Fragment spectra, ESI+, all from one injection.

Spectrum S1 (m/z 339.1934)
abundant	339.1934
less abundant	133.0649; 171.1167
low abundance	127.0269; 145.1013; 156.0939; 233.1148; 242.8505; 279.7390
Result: Likely formula C20H28O3 ([M+Na]+, ion C20H28NaO3+). Class: Prenol lipids. Another ion of the same compound would help confirm this. Estimated probability 0.70. Retention 4.5 min.
Peak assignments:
  133.0649 C9H9O+
  145.1013 C11H13+
  156.0939 C12H12+•
  171.1167 C13H15+
  233.1148 C12H18NaO3+
  339.1934 C20H28NaO3+ precursor

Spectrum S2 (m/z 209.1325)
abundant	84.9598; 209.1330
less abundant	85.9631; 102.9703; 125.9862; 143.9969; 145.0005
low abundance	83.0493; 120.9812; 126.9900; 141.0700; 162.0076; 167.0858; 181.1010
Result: Likely calcium adduct ion: CaC10H21N2+. Estimated probability 0.58. Retention 4.9 min.

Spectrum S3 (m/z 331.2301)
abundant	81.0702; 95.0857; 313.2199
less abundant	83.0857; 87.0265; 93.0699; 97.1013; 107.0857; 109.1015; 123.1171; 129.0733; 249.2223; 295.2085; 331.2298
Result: Likely formula C18H34O3S ([M+H]+, ion C18H35O3S+). Estimated probability 0.78. Retention 4.9 min.
Ranked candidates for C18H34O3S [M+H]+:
  O=C(O)CCCCCCCC1CCC(CCCCCCO)S1 (in silico) 0.07
  8-[3-[(2R)-2-hydroxyoctyl]thiiran-2-yl]octanoic acid, CCCCCCC(O)CC1SC1CCCCCCCC(=O)O 0.04
  other 0.89
Peak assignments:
  81.0702 C6H9+
  83.0857 C6H11+
  87.0265 C4H7S+
  93.0699 C7H9+
  95.0857 C7H11+
  97.1013 C7H13+
  107.0857 C8H11+
  109.1015 C8H13+
  123.1171 C9H15+
  129.0733 C7H13S+
  249.2223 C17H29O+ loss of CH6O2S
  295.2085 C18H31OS+ loss of 2 H2O
  313.2199 C18H33O2S+ loss of H2O
  331.2298 C18H35O3S+ precursor

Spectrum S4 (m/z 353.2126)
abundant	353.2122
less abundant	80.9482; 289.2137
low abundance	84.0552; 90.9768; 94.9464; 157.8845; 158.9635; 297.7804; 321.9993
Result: Tentative composition C18H34NaO3S+. Another ion of the same compound would help confirm this. Retention 5.0 min.

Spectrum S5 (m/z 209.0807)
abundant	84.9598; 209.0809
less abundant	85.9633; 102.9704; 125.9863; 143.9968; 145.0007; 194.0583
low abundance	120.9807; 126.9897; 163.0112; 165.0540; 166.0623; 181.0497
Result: Composition C11H13O4+; not identified further. This scan alone may not settle the call. Some main peaks are unassigned, so the spectrum may be mixed. Retention 5.0 min.

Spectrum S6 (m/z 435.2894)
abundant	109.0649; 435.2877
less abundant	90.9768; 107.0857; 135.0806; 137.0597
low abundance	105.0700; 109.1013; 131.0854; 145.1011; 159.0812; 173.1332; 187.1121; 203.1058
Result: Tentative composition C29H39O3+. Estimated probability 0.55. Retention 5.7 min.
Peak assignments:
  105.0700 C8H9+
  107.0857 C8H11+
  109.0649 C7H9O+
  109.1013 C8H13+
  131.0854 C10H11+
  135.0806 C9H11O+
  137.0597 C8H9O2+
  145.1011 C11H13+
  159.0812 C11H11O+
  173.1332 C13H17+
  187.1121 C13H15O+
  203.1058 C13H15O2+
  435.2877 C29H39O3+ precursor

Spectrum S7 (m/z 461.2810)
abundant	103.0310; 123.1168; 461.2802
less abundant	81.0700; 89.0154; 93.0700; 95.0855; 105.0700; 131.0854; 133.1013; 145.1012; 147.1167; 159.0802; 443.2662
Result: Low-mass fragments fit 147.1167 C11H15+, 145.1012 C11H13+, 133.1013 C10H13+, 131.0854 C10H11+, 123.1168 C9H15+, 105.0700 C8H9+, 95.0855 C7H11+, 93.0700 C7H9+, 81.0700 C6H9+. Candidate ion formulas, none certain: C27H42O4P+ 0.12. Retention 5.8 min.

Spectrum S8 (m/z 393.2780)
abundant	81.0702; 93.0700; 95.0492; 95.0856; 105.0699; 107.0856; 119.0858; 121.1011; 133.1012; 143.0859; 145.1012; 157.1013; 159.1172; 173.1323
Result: Likely formula C27H36O2 ([M+H]+, ion C27H37O2+). Class: Prenol lipids. Estimated probability 0.75. Retention 6.2 min.
Ranked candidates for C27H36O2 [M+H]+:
  3-hydroxy-10'-apo-alpha-carotenal, CC(C=CC=O)=CC=CC=C(C)C=CC=C(C)C=CC1C(C)=CC(O)CC1(C)C 0.34
  other 0.66
Peak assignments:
  81.0702 C6H9+
  93.0700 C7H9+
  95.0492 C6H7O+
  95.0856 C7H11+
  105.0699 C8H9+
  107.0856 C8H11+
  119.0858 C9H11+
  121.1011 C9H13+
  133.1012 C10H13+
  143.0859 C11H11+
  145.1012 C11H13+
  157.1013 C12H13+
  159.1172 C12H15+
  173.1323 C13H17+

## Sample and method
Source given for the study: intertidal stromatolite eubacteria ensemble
Acquired on: Q Exactive
Preparation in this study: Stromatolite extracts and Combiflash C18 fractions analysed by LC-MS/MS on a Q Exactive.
Setting: intertidal pool
Project: South African Stromatolites 03/18 Scoenmakerskop
